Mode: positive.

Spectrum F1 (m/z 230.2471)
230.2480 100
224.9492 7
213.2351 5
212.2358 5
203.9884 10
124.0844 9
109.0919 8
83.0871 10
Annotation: Ion formula probably C14H32NO+. Observed at 5.0 min.

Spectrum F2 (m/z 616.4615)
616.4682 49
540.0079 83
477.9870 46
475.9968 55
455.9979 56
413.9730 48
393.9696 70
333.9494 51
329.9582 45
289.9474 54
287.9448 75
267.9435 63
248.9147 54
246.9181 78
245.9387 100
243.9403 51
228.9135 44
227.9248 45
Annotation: Ion formula probably C30H66NO11+. This scan alone may not settle the call. Some main peaks are unassigned, so the spectrum may be mixed. Observed at 5.1 min.

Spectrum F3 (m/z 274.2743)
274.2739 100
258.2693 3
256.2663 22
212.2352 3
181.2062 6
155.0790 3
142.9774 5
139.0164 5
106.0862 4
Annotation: Ion formula probably C16H36NO2+. Observed at 5.0 min.

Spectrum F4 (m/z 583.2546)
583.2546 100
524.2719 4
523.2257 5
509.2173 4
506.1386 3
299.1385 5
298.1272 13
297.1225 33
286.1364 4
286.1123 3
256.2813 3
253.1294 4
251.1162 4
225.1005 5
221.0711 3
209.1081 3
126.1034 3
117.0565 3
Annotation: C33H35N4O6+; most likely C33H34N4O6 as [M+H]+. No structure assigned. Observed at 4.9 min.
Peaks: 209.1081 C14H13N2+ | 221.0711 C14H9N2O+ | 225.1005 C14H13N2O+ | 251.1162 C16H15N2O+ | 253.1294 C11H17N4O3+ | 286.1364 C21H18O+• | 297.1225 C17H17N2O3+ | 299.1385 C17H19N2O3+ | 509.2173 C30H29N4O4+ loss of C3H6O2 | 583.2546 C33H35N4O6+ (precursor)
Possible structures for C33H34N4O6 [M+H]+ (probability): C=CC1=C(C)C(=O)NC1=Cc1[nH]c(Cc2[nH]c3c(c2CCC(=O)O)C(C)C2=C(C=C)C(=O)NC2=C3)c(CCC(=O)O)c1C (10%) | none of these (90%)

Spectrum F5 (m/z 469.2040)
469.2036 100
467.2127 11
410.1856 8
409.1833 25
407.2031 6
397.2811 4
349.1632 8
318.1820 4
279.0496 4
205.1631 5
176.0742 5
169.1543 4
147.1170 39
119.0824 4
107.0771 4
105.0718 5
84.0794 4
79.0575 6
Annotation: Losses from the precursor: C2H4O2 to 409.1833. Low-mass fragments fit 147.1170 C11H15+. Observed at 5.0 min.

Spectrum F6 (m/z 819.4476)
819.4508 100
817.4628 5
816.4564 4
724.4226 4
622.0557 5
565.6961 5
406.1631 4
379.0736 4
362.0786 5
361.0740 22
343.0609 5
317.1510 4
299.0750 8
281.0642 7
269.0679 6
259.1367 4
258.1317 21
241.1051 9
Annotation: Ion formula probably C42H68NaO14+. Observed at 5.0 min.

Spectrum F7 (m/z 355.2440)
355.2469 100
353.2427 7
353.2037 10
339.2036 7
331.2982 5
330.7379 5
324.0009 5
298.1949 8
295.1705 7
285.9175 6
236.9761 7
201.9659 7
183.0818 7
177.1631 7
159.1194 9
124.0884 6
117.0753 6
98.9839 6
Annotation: Ion formula probably C18H36NaO5+. Another ion of the same compound would help confirm this. Observed at 4.9 min.

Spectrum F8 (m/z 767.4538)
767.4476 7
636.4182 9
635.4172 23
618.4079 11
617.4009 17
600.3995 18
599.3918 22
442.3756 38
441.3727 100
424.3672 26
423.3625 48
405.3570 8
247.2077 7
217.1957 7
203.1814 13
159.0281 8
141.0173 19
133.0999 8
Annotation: [M+H]+ of C41H66O13; a weak lead is Soyasaponin IV, CC1(C)CC(O)C2(C)CCC3(C)C(=CCC4C5(C)CCC(OC6OC(C(=O)O)C(O)C(O)C6OC6OCC(O)C(O)C6O)C(C)(CO)C5CCC43C)C2C1 or something close to it. Observed at 5.0 min.
Peaks: 133.0999 C10H13+ | 141.0173 C6H5O4+ | 159.0281 C6H7O5+ | 217.1957 C16H25+ | 405.3570 C23H49O5+ | 423.3625 C30H47O+ | 424.3672 C30H48O+• | 441.3727 C30H49O2+ | 599.3918 C36H55O7+ | 600.3995 C36H56O7+• | 617.4009 C36H57O8+ | 618.4079 C36H58O8+• | 635.4172 C36H59O9+ | 767.4476 C41H67O13+ (precursor)
Possible structures for C41H66O13 [M+H]+ (probability): Soyasaponin IV, CC1(C)CC(O)C2(C)CCC3(C)C(=CCC4C5(C)CCC(OC6OC(C(=O)O)C(O)C(O)C6OC6OCC(O)C(O)C6O)C(C)(CO)C5CCC43C)C2C1 (16%) | none of these (84%)

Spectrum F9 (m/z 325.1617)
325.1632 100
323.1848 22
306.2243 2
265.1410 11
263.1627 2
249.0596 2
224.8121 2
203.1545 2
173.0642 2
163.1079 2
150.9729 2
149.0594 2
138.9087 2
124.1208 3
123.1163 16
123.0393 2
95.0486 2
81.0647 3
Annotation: Ion formula probably C15H26NaO6+. This scan alone may not settle the call. Observed at 5.1 min.

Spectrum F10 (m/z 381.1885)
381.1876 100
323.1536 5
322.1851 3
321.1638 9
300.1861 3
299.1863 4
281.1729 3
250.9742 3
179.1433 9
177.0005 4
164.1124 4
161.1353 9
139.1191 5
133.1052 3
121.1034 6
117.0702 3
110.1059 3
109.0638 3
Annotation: Ion formula probably C18H30NaO7+. Observed at 4.8 min.

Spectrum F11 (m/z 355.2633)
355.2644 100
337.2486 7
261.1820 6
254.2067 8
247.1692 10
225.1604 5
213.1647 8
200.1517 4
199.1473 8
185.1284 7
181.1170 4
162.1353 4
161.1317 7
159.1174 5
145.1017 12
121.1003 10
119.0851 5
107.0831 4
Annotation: The ion is C24H35O2+. Observed at 4.8 min.

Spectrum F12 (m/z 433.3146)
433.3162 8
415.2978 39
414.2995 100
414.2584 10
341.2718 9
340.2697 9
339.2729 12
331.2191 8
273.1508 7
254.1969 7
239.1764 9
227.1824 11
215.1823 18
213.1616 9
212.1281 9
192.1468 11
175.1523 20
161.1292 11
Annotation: No confident match or formula. Observed at 4.9 min.

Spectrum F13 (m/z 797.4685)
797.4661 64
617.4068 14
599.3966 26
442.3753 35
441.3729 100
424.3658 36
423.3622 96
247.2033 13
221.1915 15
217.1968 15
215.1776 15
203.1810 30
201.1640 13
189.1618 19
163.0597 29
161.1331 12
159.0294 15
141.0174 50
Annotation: [M+H]+ of C42H68O14; a weak lead is Soyasaponin III, CC1(C)CC(O)C2(C)CCC3(C)C(=CCC4C5(C)CCC(OC6OC(C(=O)O)C(O)C(O)C6OC6OC(CO)C(O)C(O)C6O)C(C)(CO)C5CCC43C)C2C1 or something close to it. Likely class: Prenol lipids. Observed at 5.0 min.
Peaks: 141.0174 C6H5O4+ | 159.0294 C6H7O5+ | 161.1331 C12H17+ | 163.0597 C6H11O5+ | 201.1640 C15H21+ | 215.1776 C16H23+ | 423.3622 C30H47O+ | 441.3729 C30H49O2+ | 797.4661 C42H69O14+ (precursor)
Possible structures for C42H68O14 [M+H]+ (probability): Soyasaponin III, CC1(C)CC(O)C2(C)CCC3(C)C(=CCC4C5(C)CCC(OC6OC(C(=O)O)C(O)C(O)C6OC6OC(CO)C(O)C(O)C6O)C(C)(CO)C5CCC43C)C2C1 (67%) | CC1(C)CC2C3=CCC4C5(C)CCC(OC6OC(C(=O)O)C(O)C(O)C6OC6OC(CO)C(O)C(O)C6O)C(C)(CO)C5CCC4(C)C3(C)CCC2(C)CC1O (7%) | none of these (26%)

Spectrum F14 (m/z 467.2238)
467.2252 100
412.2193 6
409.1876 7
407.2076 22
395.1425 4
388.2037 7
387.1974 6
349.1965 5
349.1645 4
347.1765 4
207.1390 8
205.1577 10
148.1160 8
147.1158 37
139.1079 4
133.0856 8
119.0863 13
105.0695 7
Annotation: Ion formula probably C22H36NaO9+. This scan alone may not settle the call. Observed at 5.0 min.
Peaks: 105.0695 C8H9+ | 119.0863 C9H11+ | 133.0856 C6H13O3+ | 147.1158 C11H15+ | 205.1577 C14H21O+ | 349.1645 C19H25O6+ | 349.1965 C18H30NaO5+ | 387.1974 C17H32NaO8+ loss of C5H4O | 407.2076 C22H31O7+ loss of H5NaO2 | 467.2252 C22H36NaO9+ (precursor)

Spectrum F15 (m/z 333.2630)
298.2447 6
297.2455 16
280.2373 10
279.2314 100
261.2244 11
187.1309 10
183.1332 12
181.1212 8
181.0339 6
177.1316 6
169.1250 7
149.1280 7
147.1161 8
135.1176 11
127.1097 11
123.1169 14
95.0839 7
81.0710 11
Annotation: C18H37O5+; most likely C18H36O5 as [M+H]+. No structure assigned. This scan alone may not settle the call. Observed at 4.9 min.
Peaks: 123.1169 C9H15+ | 135.1176 C10H15+ | 147.1161 C11H15+ | 181.1212 C11H17O2+ | 279.2314 C18H31O2+ loss of 3 H2O

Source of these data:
Organism or sample type: Homo sapiens
MS platform: maXis
Preparation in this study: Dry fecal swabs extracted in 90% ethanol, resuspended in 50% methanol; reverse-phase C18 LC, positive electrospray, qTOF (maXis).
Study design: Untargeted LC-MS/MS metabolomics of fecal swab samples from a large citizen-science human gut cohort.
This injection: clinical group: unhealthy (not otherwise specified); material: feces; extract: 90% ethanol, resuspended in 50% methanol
Study: AmericanGut3K dataset
Accession: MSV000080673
